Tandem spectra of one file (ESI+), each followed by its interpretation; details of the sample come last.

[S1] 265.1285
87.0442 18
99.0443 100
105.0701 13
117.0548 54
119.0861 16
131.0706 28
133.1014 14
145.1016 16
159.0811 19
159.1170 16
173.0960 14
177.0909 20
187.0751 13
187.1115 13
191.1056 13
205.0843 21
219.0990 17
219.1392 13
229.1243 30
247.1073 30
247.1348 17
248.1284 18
Low-mass fragments fit 131.0706 C6H11O3+, 117.0548 C5H9O3+, 99.0443 C5H7O2+, 87.0442 C4H7O2+. tR 277 s.

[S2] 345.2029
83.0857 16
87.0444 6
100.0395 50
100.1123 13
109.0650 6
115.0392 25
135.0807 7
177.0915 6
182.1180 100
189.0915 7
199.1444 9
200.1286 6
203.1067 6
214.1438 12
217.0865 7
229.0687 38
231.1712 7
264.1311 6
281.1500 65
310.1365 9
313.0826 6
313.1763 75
Low-mass fragments fit 135.0807 C9H11O+, 115.0392 C5H7O3+, 109.0650 C7H9O+, 100.1123 C6H14N+, 100.0395 C4H6NO2+, 87.0444 C4H7O2+, 83.0857 C6H11+. tR 287 s.

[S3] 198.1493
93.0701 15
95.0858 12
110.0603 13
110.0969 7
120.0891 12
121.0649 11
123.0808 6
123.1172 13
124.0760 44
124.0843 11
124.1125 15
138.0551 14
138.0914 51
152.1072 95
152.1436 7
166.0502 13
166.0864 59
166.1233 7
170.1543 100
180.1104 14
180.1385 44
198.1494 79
Low-mass fragments fit 170.1543 C10H20NO+, 166.1233 C10H16NO+, 152.1436 C10H18N+, 152.1072 C9H14NO+, 138.0914 C8H12NO+, 124.1125 C8H14N+, 124.0760 C7H10NO+, 123.1172 C9H15+, 123.0808 C8H11O+, 110.0969 C7H12N+, 110.0603 C6H8NO+, 95.0858 C7H11+, 93.0701 C7H9+. tR 288 s.

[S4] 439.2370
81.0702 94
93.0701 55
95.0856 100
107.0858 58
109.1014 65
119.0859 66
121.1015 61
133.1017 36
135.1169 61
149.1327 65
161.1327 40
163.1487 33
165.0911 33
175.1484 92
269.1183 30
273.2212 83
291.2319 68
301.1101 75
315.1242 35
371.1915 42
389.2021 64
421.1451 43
Low-mass fragments fit 163.1487 C12H19+, 161.1327 C12H17+, 149.1327 C11H17+, 135.1169 C10H15+, 133.1017 C10H13+, 121.1015 C9H13+, 119.0859 C9H11+, 109.1014 C8H13+, 107.0858 C8H11+, 95.0856 C7H11+, 93.0701 C7H9+, 81.0702 C6H9+. tR 302 s.

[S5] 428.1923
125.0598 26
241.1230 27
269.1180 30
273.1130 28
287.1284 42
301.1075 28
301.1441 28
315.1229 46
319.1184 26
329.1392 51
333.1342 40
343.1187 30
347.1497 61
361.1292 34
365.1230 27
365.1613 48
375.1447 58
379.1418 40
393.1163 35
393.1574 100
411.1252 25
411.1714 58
Low-mass fragments fit 125.0598 C7H9O2+. tR 303 s.

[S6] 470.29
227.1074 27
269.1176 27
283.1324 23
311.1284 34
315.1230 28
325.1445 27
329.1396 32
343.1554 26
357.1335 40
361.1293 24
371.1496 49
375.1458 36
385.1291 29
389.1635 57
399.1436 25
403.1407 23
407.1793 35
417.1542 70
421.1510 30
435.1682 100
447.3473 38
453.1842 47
No annotation. tR 304 s.

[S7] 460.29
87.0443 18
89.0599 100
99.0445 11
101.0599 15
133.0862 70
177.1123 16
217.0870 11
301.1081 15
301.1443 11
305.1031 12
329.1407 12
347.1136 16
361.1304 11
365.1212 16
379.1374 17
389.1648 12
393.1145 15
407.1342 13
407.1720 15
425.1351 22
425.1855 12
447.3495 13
Low-mass fragments fit 133.0862 C6H13O3+, 101.0599 C5H9O2+, 99.0445 C5H7O2+, 89.0599 C4H9O2+, 87.0443 C4H7O2+. Commonly read as 133.0862 (polyethylene glycol unit), 89.0599 (polyethylene glycol unit), though other structures fit. tR 304 s.

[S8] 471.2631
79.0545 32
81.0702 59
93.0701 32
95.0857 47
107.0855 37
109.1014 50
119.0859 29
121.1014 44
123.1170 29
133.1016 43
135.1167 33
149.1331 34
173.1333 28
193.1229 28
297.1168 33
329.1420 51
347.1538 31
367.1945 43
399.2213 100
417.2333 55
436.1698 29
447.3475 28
Low-mass fragments fit 173.1333 C13H17+, 149.1331 C11H17+, 135.1167 C10H15+, 133.1016 C10H13+, 123.1170 C9H15+, 121.1014 C9H13+, 119.0859 C9H11+, 109.1014 C8H13+, 107.0855 C8H11+, 95.0857 C7H11+, 93.0701 C7H9+, 81.0702 C6H9+, 79.0545 C6H7+. tR 306 s.

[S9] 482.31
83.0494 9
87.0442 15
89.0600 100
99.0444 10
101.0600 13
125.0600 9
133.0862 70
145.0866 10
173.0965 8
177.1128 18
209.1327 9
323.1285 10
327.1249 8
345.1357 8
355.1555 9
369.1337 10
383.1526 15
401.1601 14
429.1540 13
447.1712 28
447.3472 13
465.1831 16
Low-mass fragments fit 145.0866 C7H13O3+, 133.0862 C6H13O3+, 125.0600 C7H9O2+, 101.0600 C5H9O2+, 99.0444 C5H7O2+, 89.0600 C4H9O2+, 87.0442 C4H7O2+, 83.0494 C5H7O+. Commonly read as 133.0862 (polyethylene glycol unit), 89.0600 (polyethylene glycol unit), though other structures fit. tR 310 s.

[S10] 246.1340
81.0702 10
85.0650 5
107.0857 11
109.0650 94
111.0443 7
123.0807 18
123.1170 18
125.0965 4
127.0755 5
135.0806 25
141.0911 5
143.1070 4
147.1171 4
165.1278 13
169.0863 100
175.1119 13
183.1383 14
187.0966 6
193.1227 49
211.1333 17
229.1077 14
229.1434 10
Low-mass fragments fit 169.0863 C9H13O3+, 123.0807 C8H11O+, 111.0443 C6H7O2+, 109.0650 C7H9O+, 107.0857 C8H11+, 85.0650 C5H9O+, 81.0702 C6H9+. tR 314 s.

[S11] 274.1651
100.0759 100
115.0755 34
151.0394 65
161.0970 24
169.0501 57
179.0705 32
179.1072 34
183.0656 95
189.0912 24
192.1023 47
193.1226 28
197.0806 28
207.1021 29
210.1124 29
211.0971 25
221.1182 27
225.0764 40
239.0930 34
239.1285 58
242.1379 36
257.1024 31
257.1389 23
Low-mass fragments fit 115.0755 C6H11O2+, 100.0759 C5H10NO+. tR 325 s.

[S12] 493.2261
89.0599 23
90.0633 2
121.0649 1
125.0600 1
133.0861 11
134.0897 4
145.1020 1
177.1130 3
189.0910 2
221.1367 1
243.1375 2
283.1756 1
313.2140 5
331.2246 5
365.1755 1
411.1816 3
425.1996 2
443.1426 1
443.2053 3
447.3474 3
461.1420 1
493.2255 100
Low-mass fragments fit 145.1020 C11H13+, 133.0861 C6H13O3+, 125.0600 C7H9O2+, 121.0649 C8H9O+, 89.0599 C4H9O2+. Commonly read as 133.0861 (polyethylene glycol unit), 89.0599 (polyethylene glycol unit), though other structures fit. tR 327 s.

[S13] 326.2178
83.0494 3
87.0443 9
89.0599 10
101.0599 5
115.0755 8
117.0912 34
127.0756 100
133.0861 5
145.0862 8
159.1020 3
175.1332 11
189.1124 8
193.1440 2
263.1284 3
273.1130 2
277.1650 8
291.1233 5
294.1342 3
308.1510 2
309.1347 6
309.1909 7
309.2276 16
Low-mass fragments fit 117.0912 C6H13O2+, 115.0755 C6H11O2+, 101.0599 C5H9O2+, 89.0599 C4H9O2+, 87.0443 C4H7O2+. tR 328 s.

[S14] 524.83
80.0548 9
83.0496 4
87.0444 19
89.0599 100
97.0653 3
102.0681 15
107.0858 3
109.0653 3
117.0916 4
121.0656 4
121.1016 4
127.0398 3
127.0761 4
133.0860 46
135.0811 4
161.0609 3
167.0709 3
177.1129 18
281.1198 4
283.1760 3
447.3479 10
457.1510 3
Low-mass fragments fit 133.0860 C6H13O3+, 89.0599 C4H9O2+, 87.0444 C4H7O2+. Commonly read as 133.0860 (polyethylene glycol unit), 89.0599 (polyethylene glycol unit), though other structures fit. tR 339 s.

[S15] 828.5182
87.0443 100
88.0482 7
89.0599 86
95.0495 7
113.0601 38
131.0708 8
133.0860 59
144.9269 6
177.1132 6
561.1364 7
Low-mass fragments fit 133.0860 C6H13O3+, 131.0708 C6H11O3+, 113.0601 C6H9O2+, 95.0495 C6H7O+, 89.0599 C4H9O2+, 87.0443 C4H7O2+. Commonly read as 133.0860 (polyethylene glycol unit), 89.0599 (polyethylene glycol unit), though other structures fit. tR 348 s.

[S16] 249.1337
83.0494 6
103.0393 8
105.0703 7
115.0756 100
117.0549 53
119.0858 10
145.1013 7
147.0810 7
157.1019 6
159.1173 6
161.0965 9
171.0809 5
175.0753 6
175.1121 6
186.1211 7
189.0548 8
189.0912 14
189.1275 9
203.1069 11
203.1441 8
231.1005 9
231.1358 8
Low-mass fragments fit 117.0549 C5H9O3+, 115.0756 C6H11O2+, 103.0393 C4H7O3+, 83.0494 C5H7O+. tR 353 s.

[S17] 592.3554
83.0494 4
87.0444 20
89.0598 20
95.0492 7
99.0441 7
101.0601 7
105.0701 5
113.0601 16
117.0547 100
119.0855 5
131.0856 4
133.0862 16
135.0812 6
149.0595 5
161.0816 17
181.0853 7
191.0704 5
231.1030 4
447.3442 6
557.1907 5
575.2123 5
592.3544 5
Low-mass fragments fit 161.0816 C7H13O4+, 135.0812 C9H11O+, 133.0862 C6H13O3+, 117.0547 C5H9O3+, 113.0601 C6H9O2+, 101.0601 C5H9O2+, 99.0441 C5H7O2+, 95.0492 C6H7O+, 89.0598 C4H9O2+, 87.0444 C4H7O2+. Commonly read as 133.0862 (polyethylene glycol unit), 89.0598 (polyethylene glycol unit), though other structures fit. tR 354 s.

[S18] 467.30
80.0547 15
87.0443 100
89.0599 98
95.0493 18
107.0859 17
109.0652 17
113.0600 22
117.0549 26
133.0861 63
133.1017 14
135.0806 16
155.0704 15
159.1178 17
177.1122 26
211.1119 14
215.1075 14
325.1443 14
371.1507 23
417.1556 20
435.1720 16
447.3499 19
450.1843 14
Low-mass fragments fit 155.0704 C8H11O3+, 135.0806 C9H11O+, 133.1017 C10H13+, 133.0861 C6H13O3+, 117.0549 C5H9O3+, 113.0600 C6H9O2+, 109.0652 C7H9O+, 107.0859 C8H11+, 95.0493 C6H7O+, 89.0599 C4H9O2+, 87.0443 C4H7O2+. Commonly read as 133.0861 (polyethylene glycol unit), 89.0599 (polyethylene glycol unit), though other structures fit. tR 358 s.

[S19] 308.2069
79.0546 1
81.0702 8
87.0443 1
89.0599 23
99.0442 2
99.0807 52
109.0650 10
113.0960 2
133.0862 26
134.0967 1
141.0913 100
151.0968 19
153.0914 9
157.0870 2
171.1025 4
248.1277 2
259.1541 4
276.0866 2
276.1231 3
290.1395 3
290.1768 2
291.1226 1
Low-mass fragments fit 151.0968 C6H15O4+, 133.0862 C6H13O3+, 99.0807 C6H11O+, 89.0599 C4H9O2+, 81.0702 C6H9+. Commonly read as 133.0862 (polyethylene glycol unit), 89.0599 (polyethylene glycol unit), though other structures fit. tR 366 s.

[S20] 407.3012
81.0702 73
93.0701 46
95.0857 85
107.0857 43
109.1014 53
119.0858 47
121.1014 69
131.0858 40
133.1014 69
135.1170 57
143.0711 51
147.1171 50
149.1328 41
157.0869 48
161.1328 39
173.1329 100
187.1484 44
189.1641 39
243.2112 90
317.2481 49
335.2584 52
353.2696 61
Low-mass fragments fit 173.1329 C13H17+, 161.1328 C12H17+, 149.1328 C11H17+, 147.1171 C11H15+, 135.1170 C10H15+, 133.1014 C10H13+, 131.0858 C10H11+, 121.1014 C9H13+, 119.0858 C9H11+, 109.1014 C8H13+, 107.0857 C8H11+, 95.0857 C7H11+, 93.0701 C7H9+, 81.0702 C6H9+. tR 367 s.

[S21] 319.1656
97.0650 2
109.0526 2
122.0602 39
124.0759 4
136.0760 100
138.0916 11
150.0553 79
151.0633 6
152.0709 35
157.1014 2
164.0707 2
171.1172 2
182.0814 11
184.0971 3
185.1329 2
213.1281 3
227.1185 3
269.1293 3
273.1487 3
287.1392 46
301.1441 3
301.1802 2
Low-mass fragments fit 152.0709 C8H10NO2+, 138.0916 C8H12NO+, 136.0760 C8H10NO+, 122.0602 C7H8NO+. Commonly read as 136.0760 (tyrosine immonium), though other structures fit. tR 370 s.

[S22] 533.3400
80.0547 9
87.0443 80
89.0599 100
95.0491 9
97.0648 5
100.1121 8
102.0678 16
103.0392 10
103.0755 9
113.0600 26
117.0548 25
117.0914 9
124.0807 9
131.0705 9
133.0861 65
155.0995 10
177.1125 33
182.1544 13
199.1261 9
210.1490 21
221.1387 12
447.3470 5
Low-mass fragments fit 133.0861 C6H13O3+, 131.0705 C6H11O3+, 117.0914 C6H13O2+, 117.0548 C5H9O3+, 113.0600 C6H9O2+, 103.0755 C5H11O2+, 103.0392 C4H7O3+, 100.1121 C6H14N+, 97.0648 C6H9O+, 95.0491 C6H7O+, 89.0599 C4H9O2+, 87.0443 C4H7O2+. Commonly read as 133.0861 (polyethylene glycol unit), 89.0599 (polyethylene glycol unit), though other structures fit. tR 371 s.

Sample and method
Source given for the study: environmental samples
Acquired on: Q Exactive
Preparation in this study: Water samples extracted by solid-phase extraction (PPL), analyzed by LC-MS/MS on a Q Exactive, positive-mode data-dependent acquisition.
Extract: solid-phase extraction (PPL)
Setting: coral reef, Moorea
Material: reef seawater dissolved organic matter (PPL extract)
Study: Environmental Metabolomics from coral reef DOM from Moorea
Repository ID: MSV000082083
